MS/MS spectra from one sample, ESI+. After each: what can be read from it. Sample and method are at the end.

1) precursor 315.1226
**+++ >25%** 149.0599 [C9H9O2+ (piece *CCOC(=O)c1ccccc1)]
**++ 5-25%** 76.0395, 81.0700 [C6H9+], 105.0336 [C7H5O+ benzoyl], 150.0631, 298.2374
**+ <5%** 57.0704, 67.0546, 69.0702 [C5H9+], 83.0856 [C6H11+], 93.0700, 95.0856, 97.1013, 109.1013, 121.1013 [C9H13+], 123.1171, 135.1171, 205.1953
Identity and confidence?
[M+H]+ of C18H18O5, probably Diethylene glycol dibenzoate, O=C(OCCOCCOC(=O)c1ccccc1)c1ccccc1. Confidence 0.80. tR 5.3 min.
Possible structures for C18H18O5 [M+H]+ (probability): Diethylene glycol dibenzoate, O=C(OCCOCCOC(=O)c1ccccc1)c1ccccc1 0.80 | something else 0.20

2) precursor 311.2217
**+++ >25%** 57.0703 [C4H9+], 67.0545 [C5H7+], 69.0702 [C5H9+], 79.0544 [C6H7+], 81.0700 [C6H9+], 83.0856 [C6H11+], 93.0699 [C7H9+], 95.0855 [C7H11+], 98.9842, 107.0857 [C8H11+], 111.0442 [C6H7O2+], 121.1014 [C9H13+], 133.1016 [C10H13+], 153.1277 [C10H17O+], 229.1949 [C17H25+], 247.2056 [C17H27O+], 275.2007 [C18H27O2+], 277.2158, 293.2108 [C18H29O3+], 295.2271
**++ 5-25%** 55.0547 [C4H7+], 71.0859 [C5H11+], 91.8887, 101.0234 [C4H5O3+], 109.1013 [C8H13+], 119.0858 [C9H11+], 123.1170 [C9H15+], 127.1121 [C8H15O+], 131.0858 [C10H11+], 135.0806 [C9H11O+], 145.1013 [C11H13+], 149.1326 [C11H17+], 179.1433 [C12H19O+], 181.1586 [C12H21O+], 209.1540 [C13H21O2+], 248.2092
What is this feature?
Ion formula C18H31O4+; adduct and structure open. Confidence 1.00. tR 5.3 min.

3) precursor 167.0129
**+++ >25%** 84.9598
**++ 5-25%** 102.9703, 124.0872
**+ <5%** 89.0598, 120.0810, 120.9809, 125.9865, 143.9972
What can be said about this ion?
Likely inorganic or metal-containing ion. Confidence 0.80. tR 5.3 min.

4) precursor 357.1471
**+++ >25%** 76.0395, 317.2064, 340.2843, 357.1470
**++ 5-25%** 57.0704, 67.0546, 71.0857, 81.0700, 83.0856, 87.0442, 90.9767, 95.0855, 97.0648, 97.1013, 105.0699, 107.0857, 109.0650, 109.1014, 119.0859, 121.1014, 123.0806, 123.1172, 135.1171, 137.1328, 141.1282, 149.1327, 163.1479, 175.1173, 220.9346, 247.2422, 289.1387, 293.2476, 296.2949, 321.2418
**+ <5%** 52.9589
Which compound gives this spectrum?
Small ions: 163.1479 C12H19+, 149.1327 C11H17+, 137.1328 C10H17+, 135.1171 C10H15+, 123.1172 C9H15+, 123.0806 C8H11O+, 121.1014 C9H13+, 119.0859 C9H11+, 109.1014 C8H13+, 109.0650 C7H9O+, 107.0857 C8H11+, 105.0699 C8H9+, 97.1013 C7H13+, 97.0648 C6H9O+, 95.0855 C7H11+, 87.0442 C4H7O2+, 83.0856 C6H11+, 81.0700 C6H9+, 76.0395 C2H6NO2+, 71.0857 C5H11+, 67.0546 C5H7+, 57.0704 C4H9+. No confident formula. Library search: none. tR 5.3 min.

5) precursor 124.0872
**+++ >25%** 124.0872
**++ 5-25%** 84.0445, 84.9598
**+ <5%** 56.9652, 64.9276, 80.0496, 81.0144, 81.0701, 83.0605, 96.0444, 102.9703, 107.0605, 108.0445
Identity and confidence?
Tentative composition C6H10N3+. This spectrum alone may not be enough to confirm it. tR 5.3 min.

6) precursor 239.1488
**+++ >25%** 57.0704 [C4H9+], 59.0496 [C3H7O+], 89.0598 [C4H9O2+ (piece *CCOCCO)], 105.0336 [C7H5O+], 133.0861 [C6H13O3+ (piece *CCOCCOCCO)], 163.0753
**++ 5-25%** 55.0547 [C4H7+], 57.0340 [C3H5O+], 67.0545 [C5H7+], 69.0702 [C5H9+], 70.0735, 71.0858 [C5H11+], 73.0287 [C3H5O2+], 81.0700 [C6H9+], 83.0856 [C6H11+], 91.8891, 93.0700 [C7H9+], 95.0856 [C7H11+], 97.1012 [C7H13+], 99.0806 [C6H11O+], 100.1122, 107.0857 [C8H11+], 111.1171 [C8H15+], 119.0860 [C9H11+], 121.1013 [C9H13+], 123.1171 [C9H15+], 126.1278, 135.1172, 136.1204, 141.0917 [C8H13O2+], 149.1329, 163.1486, 164.0790, 167.1544, 195.1233 [C8H19O5+], 220.2142
Annotation?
[M+H]+ of C10H22O6, probably pentaethylene glycol, OCCOCCOCCOCCOCCO. Likely class: Organooxygen compounds. A better scan would help confirm this. Confidence 0.79. tR 5.3 min.
Possible structures for C10H22O6 [M+H]+ (probability): pentaethylene glycol, OCCOCCOCCOCCOCCO 0.79 | something else 0.21

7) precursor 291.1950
**+++ >25%** 55.0547 [C4H7+], 57.0704 [C4H9+], 67.0546 [C5H7+], 69.0702 [C5H9+], 71.0858 [C5H11+], 81.0701 [C6H9+], 83.0856 [C6H11+], 85.1013 [C6H13+], 93.0699 [C7H9+], 95.0855 [C7H11+], 97.1013 [C7H13+], 99.0805 [C6H11O+], 107.0857 [C8H11+], 109.1013 [C8H13+], 121.1015 [C9H13+], 125.0964 [C8H13O+], 135.1171 [C10H15+], 139.1122 [C9H15O+], 141.0914 [C8H13O2+], 149.1327 [C11H17+], 151.1122 [C10H15O+], 163.1480 [C12H19+], 165.0912 [C10H13O2+], 177.1276 [C12H17O+], 179.1070 [C11H15O2+], 193.1228 [C12H17O2+], 219.2107 [C16H27+], 237.2214, 238.2246, 255.2318, 291.1948 [precursor]
**++ 5-25%** 111.0806 [C7H11O+], 153.1274 [C10H17O+], 220.2141, 245.1899 [C17H25O+], 275.2007
Annotation?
Tentative composition C18H27O3+. Confidence 0.82. tR 5.3 min.

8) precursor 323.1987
**+++ >25%** 137.0002 [C3H6O4P+]
**++ 5-25%** 62.0606, 71.0859 [C5H11+], 81.0701 [C6H9+], 95.0856 [C7H11+], 107.0857 [C8H11+], 123.0808 [C8H11O+], 155.0108 [C3H8O5P+], 211.0733 [C7H16O5P+], 267.1358 [C11H24O5P+]
**+ <5%** 55.0548, 57.0705, 69.0703 [C5H9+], 83.0859, 85.0650, 91.8885, 93.0701, 97.1013, 109.1015, 111.0806, 119.0859, 135.1175, 139.1124, 154.1488, 177.2190, 184.2355, 193.0630, 279.0414, 323.2006 [precursor]
Identity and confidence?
[M+H]+ of C15H31O5P; best candidate, uncertain: butyl 3-dibutoxyphosphorylpropanoate, CCCCOC(=O)CCP(=O)(OCCCC)OCCCC. Likely class: Organic phosphonic acids and derivatives. Confidence 0.69. tR 5.4 min.
Possible structures for C15H31O5P [M+H]+ (probability): butyl 3-dibutoxyphosphorylpropanoate, CCCCOC(=O)CCP(=O)(OCCCC)OCCCC 0.69 | something else 0.31

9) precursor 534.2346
**+++ >25%** 149.0599 [C9H9O2+]
**++ 5-25%** 50.9306, 52.0813, 57.0704 [C4H9+], 67.0547 [C5H7+], 70.9134, 74.9890, 77.0830, 81.0700 [C6H9+], 87.0442 [C4H7O2+], 89.0598 [C4H9O2+], 91.8879, 95.0855 [C7H11+], 99.0804 [C6H11O+], 105.0337 [C7H5O+], 109.0283 [C6H5O2+], 109.1012 [C8H13+], 114.9731, 133.0864 [C6H13O3+], 163.1479 [C12H19+], 180.1275, 193.0862 [C11H13O3+], 200.9876 [C3H5O10+], 245.2263 [C18H29+], 263.2367 [C18H31O+], 276.7133, 299.3044, 337.2728, 409.4991, 418.1331, 428.2511, 446.0078, 464.2279 [C24H34NO8+]
Annotation?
Ion C27H36NO10+, likely [M+NH4]+ of C27H32O10; structure open. Likely class: Benzene and substituted derivatives. A better scan would help confirm this. Confidence 0.80. tR 5.4 min.
Possible structures for C27H32O10 [M+NH4]+ (probability): O=C(CCCC(=O)OCCOCCOC(=O)c1ccccc1)OCCOCCOC(=O)c1ccccc1 (in silico) 0.12 | something else 0.88

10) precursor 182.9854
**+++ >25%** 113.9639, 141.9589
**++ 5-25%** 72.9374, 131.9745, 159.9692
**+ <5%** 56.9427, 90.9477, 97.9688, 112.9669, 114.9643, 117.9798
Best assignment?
Likely inorganic or metal-containing ion. Confidence 0.80. tR 5.4 min.

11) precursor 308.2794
**+++ >25%** 57.0703 [C4H9+], 85.1013 [C6H13+], 89.0597, 151.0966 [C6H15O4+], 291.1954
**++ 5-25%** 71.0858 [C5H11+], 81.0700 [C6H9+], 83.0856 [C6H11+], 90.9766, 93.0699 [C7H9+], 95.0855 [C7H11+], 107.0704 [C4H11O3+], 127.1120 [C8H15O+], 133.0864, 152.1000, 157.0859, 165.0910, 179.1068, 193.1225, 245.1900, 291.2533 [C16H35O4+], 292.1991
**+ <5%** 67.0546, 69.0702 [C5H9+], 71.0495, 86.1045, 90.0631, 91.8881, 97.1014 [C7H13+], 109.1015, 111.0263, 111.0807, 121.0652, 139.0757, 263.2008, 292.2559
Annotation?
[M+NH4]+ of C16H34O4; a weak lead is 2-[2-(2-decoxyethoxy)ethoxy]ethanol, CCCCCCCCCCOCCOCCOCCO or something close to it. Likely class: Organooxygen compounds. Confidence 0.50. tR 5.4 min.
Possible structures for C16H34O4 [M+NH4]+ (probability): 2-[2-(2-decoxyethoxy)ethoxy]ethanol, CCCCCCCCCCOCCOCCOCCO 0.38 | 2-[2-[2-(7-methylnonoxy)ethoxy]ethoxy]ethanol, CCC(C)CCCCCCOCCOCCOCCO 0.04 | 2-[2-[2-(8-methylnonoxy)ethoxy]ethoxy]ethanol, CC(C)CCCCCCCOCCOCCOCCO 0.04 | something else 0.54

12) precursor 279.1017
**+++ >25%** 81.0700 [C6H9+], 95.0856, 167.0856 [C13H11+], 195.0810 [C14H11O+], 223.0754 [C15H11O2+], 251.0703 [C16H11O3+]
**++ 5-25%** 67.0546 [C5H7+], 69.0702, 109.1013, 123.1170, 137.1328, 168.0890, 179.0858 [C14H11+], 196.0842, 224.0786, 233.0598 [C16H9O2+], 252.0737
**+ <5%** 64.9778, 79.0545, 83.0858, 90.9768, 93.0700, 107.0856, 121.1014, 131.0860, 135.1171, 145.0288, 145.1015, 147.1171, 149.0236, 159.1169, 164.9299, 177.0699 [C14H9+], 178.0784, 205.0650, 234.0633
Best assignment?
Ion C18H15O3+, likely [M+H]+ of C18H14O3; structure open. Confidence 0.83. tR 5.4 min.
Possible structures for C18H14O3 [M+H]+ (probability): 2-ethoxy-3-phenylnaphthalene-1,4-dione, CCOC1=C(c2ccccc2)C(=O)c2ccccc2C1=O 0.35 | 2-ethoxy-6-phenylnaphthalene-1,4-dione, CCOC1=CC(=O)c2cc(-c3ccccc3)ccc2C1=O 0.05 | something else 0.60

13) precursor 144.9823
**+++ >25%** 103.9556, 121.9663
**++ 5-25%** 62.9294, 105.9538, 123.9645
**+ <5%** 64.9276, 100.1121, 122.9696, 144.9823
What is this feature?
Likely inorganic or metal-containing ion. Confidence 0.80. tR 5.4 min.

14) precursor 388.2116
**+++ >25%** 60.0448, 89.0597, 106.0499, 133.0861, 163.0753 [C10H11O2+], 165.0912 [C10H13O2+]
**++ 5-25%** 57.0704 [C4H9+], 67.0546 [C5H7+], 69.0702 [C5H9+], 71.0858 [C5H11+], 88.0394, 91.8894, 95.0855 [C7H11+], 105.0337 [C7H5O+], 107.0531, 109.1015 [C8H13+], 125.8523, 147.0659 [C6H11O4+], 149.0965 [C10H13O+], 176.9965, 177.0909 [C11H13O2+], 177.1125, 189.1631 [C14H21+], 191.1069 [C12H15O2+], 205.1224 [C13H17O2+], 250.1202, 276.0243, 315.1215, 343.2634, 371.2275, 371.2582
**+ <5%** 76.0115
What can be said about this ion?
Ion formula C22H30NO5+; adduct and structure open. A better scan would help confirm this. Confidence 0.97. tR 5.5 min.

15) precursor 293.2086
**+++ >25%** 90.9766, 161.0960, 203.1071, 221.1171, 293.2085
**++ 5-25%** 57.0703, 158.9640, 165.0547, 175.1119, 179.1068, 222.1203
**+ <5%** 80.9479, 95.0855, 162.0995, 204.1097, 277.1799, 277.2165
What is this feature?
Ion formula C16H30NaO3+; adduct and structure open. Another ion of the same compound would help confirm this. Some main peaks are unassigned, so the spectrum may be mixed. tR 5.5 min.

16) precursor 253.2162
**+++ >25%** 57.0703 [C4H9+], 67.0545 [C5H7+], 69.0701 [C5H9+], 81.0700 [C6H9+], 83.0856 [C6H11+], 85.1012 [C6H13+], 95.0855 [C7H11+], 97.1012 [C7H13+], 113.0961 [C7H13O+]
**++ 5-25%** 55.0547 [C4H7+], 71.0859 [C5H11+], 79.0544 [C6H7+], 86.1047, 87.0441 [C4H7O2+], 91.0544 [C7H7+], 93.0700 [C7H9+], 97.0650 [C6H9O+], 99.0806 [C6H11O+], 107.0856 [C8H11+], 109.1013 [C8H13+], 111.1171 [C8H15+], 114.0996, 119.0859 [C9H11+], 121.1012 [C9H13+], 123.1173 [C9H15+], 131.0708, 133.1016 [C10H13+], 135.1173 [C10H15+], 147.1172, 151.1122 [C10H15O+], 161.1327, 217.1954 [C16H25+]
**+ <5%** 73.0652 [C4H9O+], 137.1330 [C10H17+], 149.1329 [C11H17+], 151.1485 [C11H19+]
What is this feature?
[M+H-H2O]+ of C16H30O3; best candidate, uncertain: 10-keto palmitic acid, CCCCCCC(=O)CCCCCCCCC(=O)O. Likely class: Fatty Acyls. Confidence 0.58. tR 5.5 min.
Possible structures for C16H30O3 [M+H-H2O]+ (probability): 10-keto palmitic acid, CCCCCCC(=O)CCCCCCCCC(=O)O 0.58 | something else 0.42

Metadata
Species: Homo sapiens
Mass spectrometer: Q Exactive
Study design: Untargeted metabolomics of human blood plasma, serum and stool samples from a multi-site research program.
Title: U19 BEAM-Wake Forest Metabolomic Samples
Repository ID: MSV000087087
